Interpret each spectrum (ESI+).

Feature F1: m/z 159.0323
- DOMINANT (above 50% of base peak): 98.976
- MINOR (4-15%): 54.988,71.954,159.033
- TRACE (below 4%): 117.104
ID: Reads as inorganic or metal-containing ion. Elutes at 245 s.

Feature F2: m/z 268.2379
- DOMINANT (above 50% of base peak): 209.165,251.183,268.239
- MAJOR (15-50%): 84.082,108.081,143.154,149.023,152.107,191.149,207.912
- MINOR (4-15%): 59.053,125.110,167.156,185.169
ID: Precursor loses C3H9N to 209.165. Low-mass fragments fit 167.156 C10H19N2+, 143.154 C8H19N2+, 108.081 C7H10N+. Elutes at 246 s.

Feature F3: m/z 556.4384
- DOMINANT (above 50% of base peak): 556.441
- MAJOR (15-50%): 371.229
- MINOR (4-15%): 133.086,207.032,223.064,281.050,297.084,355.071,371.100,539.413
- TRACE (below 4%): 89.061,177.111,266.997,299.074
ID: Precursor loses NH3 to 539.413. Low-mass fragments fit 89.061 C4H9O2+. Elutes at 260 s.

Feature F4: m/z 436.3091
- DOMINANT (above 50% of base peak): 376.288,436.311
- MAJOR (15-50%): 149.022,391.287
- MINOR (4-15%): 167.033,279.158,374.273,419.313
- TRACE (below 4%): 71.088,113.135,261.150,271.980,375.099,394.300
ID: Precursor loses CH3NO to 391.287, C2H4O2 to 376.288. Elutes at 271 s.

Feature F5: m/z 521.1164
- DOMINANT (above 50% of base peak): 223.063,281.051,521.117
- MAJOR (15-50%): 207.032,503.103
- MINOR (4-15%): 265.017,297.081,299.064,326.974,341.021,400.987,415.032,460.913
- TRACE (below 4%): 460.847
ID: Reads as siloxane background ion. Elutes at 280 s.

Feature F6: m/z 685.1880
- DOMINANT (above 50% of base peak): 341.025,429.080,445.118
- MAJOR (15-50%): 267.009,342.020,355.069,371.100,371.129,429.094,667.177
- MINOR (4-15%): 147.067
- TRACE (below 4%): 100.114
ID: Reads as siloxane background ion. Elutes at 286 s.

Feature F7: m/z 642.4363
- DOMINANT (above 50% of base peak): 625.406 [C38H57O7+ (loss of NH3)],642.434 [C38H60NO7+ precursor]
- MINOR (4-15%): 105.070 [C8H9+],385.294 [C22H41O5+],505.350 [C30H49O6+]
- TRACE (below 4%): 519.324
ID: Ion formula probably C38H60NO7+. Elutes at 292 s.
Chance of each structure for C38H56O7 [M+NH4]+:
10% CCCCCCCCCCCCCCCC(=O)OCC(O)C1OC(c2ccc(C)cc2)OC2COC(c3ccc(C)cc3)OC21 (in silico)
90% not listed

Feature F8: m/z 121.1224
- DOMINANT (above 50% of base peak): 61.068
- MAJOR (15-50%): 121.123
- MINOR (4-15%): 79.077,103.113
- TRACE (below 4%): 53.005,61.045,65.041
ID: Ion formula probably C6H17O2+. Much of the strong signal is not assigned to this ion. Elutes at 304 s.

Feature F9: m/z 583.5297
- DOMINANT (above 50% of base peak): 283.263 [C18H35O2+],583.527 [C36H71O5+ precursor]
- MAJOR (15-50%): 247.243 [C18H31+],265.255,529.498 [C36H65O2+ (loss of 3 H2O)],565.518 [C36H69O4+ (loss of H2O)]
- MINOR (4-15%): 163.148 [C12H19+],213.182,413.269,463.213,547.504
- TRACE (below 4%): 445.197
ID: Ion C36H71O5+, likely [M+H]+ of C36H70O5; structure open. Elutes at 317 s.
Chance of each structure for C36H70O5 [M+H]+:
16% 12-(12-hydroxyoctadecanoyloxy)octadecanoic acid, CCCCCCC(O)CCCCCCCCCCC(=O)OC(CCCCCC)CCCCCCCCCCC(=O)O
10% 12-(7-hydroxyoctadecanoyloxy)octadecanoic acid, CCCCCCCCCCCC(O)CCCCCC(=O)OC(CCCCCC)CCCCCCCCCCC(=O)O
74% not listed

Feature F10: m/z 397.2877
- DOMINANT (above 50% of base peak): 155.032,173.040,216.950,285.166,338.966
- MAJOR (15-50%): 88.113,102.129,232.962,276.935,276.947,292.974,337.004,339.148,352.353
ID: Low-mass fragments fit 88.113 C5H14N+. Elutes at 354 s.

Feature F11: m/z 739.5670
- DOMINANT (above 50% of base peak): 739.570 [C40H81N2NaO6P+ precursor]
- MAJOR (15-50%): 556.506,680.496 [C37H72NNaO6P+ (loss of C3H9N)]
ID: Ion C40H81N2NaO6P+, likely [M+Na]+ of C40H81N2O6P; structure open. Elutes at 382 s.

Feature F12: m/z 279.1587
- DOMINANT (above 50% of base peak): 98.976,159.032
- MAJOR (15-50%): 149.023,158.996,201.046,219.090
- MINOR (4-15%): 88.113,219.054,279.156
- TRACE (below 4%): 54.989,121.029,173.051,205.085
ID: Reads as calcium adduct ion (CaC10H27N2O4+). Elutes at 390 s.

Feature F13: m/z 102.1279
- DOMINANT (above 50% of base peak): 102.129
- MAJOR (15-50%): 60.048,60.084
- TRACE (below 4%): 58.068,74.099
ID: Ion formula probably C6H16N+. Elutes at 392 s.

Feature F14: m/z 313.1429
- DOMINANT (above 50% of base peak): 91.055 [C7H7+],149.023 [C8H5O3+],313.145 [C19H21O4+ precursor]
- MAJOR (15-50%): 205.085 [C12H13O3+]
- MINOR (4-15%): 239.070 [C15H11O3+ (loss of C4H10O)],296.218
- TRACE (below 4%): 65.041,121.027
ID: Likely Benzyl butyl phthalate, CCCCOC(=O)c1ccccc1C(=O)OCc1ccccc1 or a close isomer (C19H20O4, [M+H]+). Class: Benzene and substituted derivatives. Elutes at 393 s.
Chance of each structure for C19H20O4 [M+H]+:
45% Benzyl butyl phthalate, CCCCOC(=O)c1ccccc1C(=O)OCc1ccccc1
55% not listed

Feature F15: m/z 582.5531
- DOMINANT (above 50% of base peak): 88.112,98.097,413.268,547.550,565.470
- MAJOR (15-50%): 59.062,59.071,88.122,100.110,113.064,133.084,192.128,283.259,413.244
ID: Low-mass fragments fit 98.097 C6H12N+, 88.112 C5H14N+. Elutes at 394 s.

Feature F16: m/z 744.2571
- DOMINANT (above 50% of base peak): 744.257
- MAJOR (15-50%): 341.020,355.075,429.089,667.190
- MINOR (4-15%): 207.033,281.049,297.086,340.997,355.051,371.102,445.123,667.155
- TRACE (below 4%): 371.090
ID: Reads as siloxane background ion. Elutes at 400 s.

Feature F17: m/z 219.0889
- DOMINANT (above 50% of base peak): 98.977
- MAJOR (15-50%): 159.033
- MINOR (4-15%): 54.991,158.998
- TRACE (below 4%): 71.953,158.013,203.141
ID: Reads as metal adduct ion. Elutes at 405 s.

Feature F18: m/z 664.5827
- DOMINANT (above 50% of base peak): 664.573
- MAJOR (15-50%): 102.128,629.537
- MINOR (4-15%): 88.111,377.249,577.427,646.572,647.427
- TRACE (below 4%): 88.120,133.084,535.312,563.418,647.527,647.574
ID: Precursor loses H2O to 646.572. Low-mass fragments fit 102.128 C6H16N+. Elutes at 409 s.

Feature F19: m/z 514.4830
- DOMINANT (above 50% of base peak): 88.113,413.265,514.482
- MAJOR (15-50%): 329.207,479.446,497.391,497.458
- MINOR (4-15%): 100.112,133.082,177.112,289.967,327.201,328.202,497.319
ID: Precursor loses NH3 to 497.458, H2O + NH3 to 479.446. Low-mass fragments fit 100.112 C6H14N+, 88.113 C5H14N+. Elutes at 412 s.

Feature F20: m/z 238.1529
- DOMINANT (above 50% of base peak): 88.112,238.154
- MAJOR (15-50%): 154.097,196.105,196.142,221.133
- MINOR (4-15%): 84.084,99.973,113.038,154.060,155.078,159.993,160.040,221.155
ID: Low-mass fragments fit 154.097 C7H12N3O+, 88.112 C5H14N+. Elutes at 415 s.

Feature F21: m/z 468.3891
- DOMINANT (above 50% of base peak): 468.389 [C24H54NO7+ precursor]
- MAJOR (15-50%): 283.176 [C12H27O7+]
- MINOR (4-15%): 89.061,133.085,177.109,451.359
- TRACE (below 4%): 239.147,263.021,451.381
ID: Tentatively Hexaethylene glycol monododecyl ether, CCCCCCCCCCCCOCCOCCOCCOCCOCCOCCO or a related isomer (C24H50O7, [M+NH4]+). Elutes at 416 s.
Chance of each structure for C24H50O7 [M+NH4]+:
27% Hexaethylene glycol monododecyl ether, CCCCCCCCCCCCOCCOCCOCCOCCOCCOCCO
4% CCCCCCCCCCC(C)OCCOCCOCCOCCOCCOCCO (in silico)
3% CCCCCCCC(CCCC)OCCOCCOCCOCCOCCOCCO
66% not listed

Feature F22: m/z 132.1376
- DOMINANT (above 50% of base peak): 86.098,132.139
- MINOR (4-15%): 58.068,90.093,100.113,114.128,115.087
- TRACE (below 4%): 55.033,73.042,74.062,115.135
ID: Ion formula probably C7H18NO+. The call may need more than this one scan. Elutes at 418 s.

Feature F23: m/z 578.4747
- DOMINANT (above 50% of base peak): 561.450 [C35H61O5+ (loss of NH3)]
- MAJOR (15-50%): 291.160 [C17H23O4+],477.393 [C30H53O4+],578.475 [C35H64NO5+ precursor]
- MINOR (4-15%): 207.099,225.111,231.138 [C15H19O2+],249.145,264.265
- TRACE (below 4%): 161.096,203.128,235.096,263.172,309.165
ID: Ion formula probably C35H64NO5+. Elutes at 425 s.

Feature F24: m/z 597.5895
- DOMINANT (above 50% of base peak): 534.524 [C35H68NO2+ (loss of C2H9NO)]
- MAJOR (15-50%): 264.269 [C18H34N+],552.535 [C35H70NO3+ (loss of C2H7N)]
- MINOR (4-15%): 252.270 [C17H34N+],282.277,516.515 [C35H66NO+ (loss of C2H11NO2)],520.488,597.590 [C37H77N2O3+ precursor]
- TRACE (below 4%): 504.514
ID: Probably Cer 37:1;O2, C37H73NO3, as [M+NH4]+. Elutes at 428 s.

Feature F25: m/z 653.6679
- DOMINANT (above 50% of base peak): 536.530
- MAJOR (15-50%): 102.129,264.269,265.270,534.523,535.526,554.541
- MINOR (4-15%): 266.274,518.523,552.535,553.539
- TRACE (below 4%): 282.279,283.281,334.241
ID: Low-mass fragments fit 102.129 C6H16N+. Tentative formulas, best first: C45H85N2+ (40% of fragment height). Elutes at 429 s.

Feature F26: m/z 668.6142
- DOMINANT (above 50% of base peak): 668.617 [C41H82NO5+ precursor]
- MINOR (4-15%): 283.265 [C18H35O2+],311.293 [C20H39O2+]
- TRACE (below 4%): 283.294
ID: Ion formula probably C41H82NO5+. Elutes at 436 s.

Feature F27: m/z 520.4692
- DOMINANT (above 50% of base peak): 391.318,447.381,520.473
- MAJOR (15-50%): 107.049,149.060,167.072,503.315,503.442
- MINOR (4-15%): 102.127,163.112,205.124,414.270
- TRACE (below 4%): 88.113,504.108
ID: Low-mass fragments fit 102.127 C6H16N+. Tentative formulas, best first: C31H63NNaO3+ (69% of fragment height). Elutes at 456 s.

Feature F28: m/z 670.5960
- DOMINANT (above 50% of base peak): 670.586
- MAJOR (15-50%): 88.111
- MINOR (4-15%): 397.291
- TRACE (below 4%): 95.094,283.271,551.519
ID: Low-mass fragments fit 88.111 C5H14N+. Tentative formulas, best first: C40H80NO6+ (57% of fragment height). Elutes at 467 s.

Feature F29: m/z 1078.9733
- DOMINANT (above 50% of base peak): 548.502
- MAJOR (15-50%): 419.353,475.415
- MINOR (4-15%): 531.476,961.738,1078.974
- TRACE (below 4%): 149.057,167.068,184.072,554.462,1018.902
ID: The ion is C70H128NO6+. Another ion of the same compound would help confirm this. Elutes at 494 s.

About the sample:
Organism or sample type: Rattus norvegicus
Method: RP LC-QTOF
Material: lipid standards
Title: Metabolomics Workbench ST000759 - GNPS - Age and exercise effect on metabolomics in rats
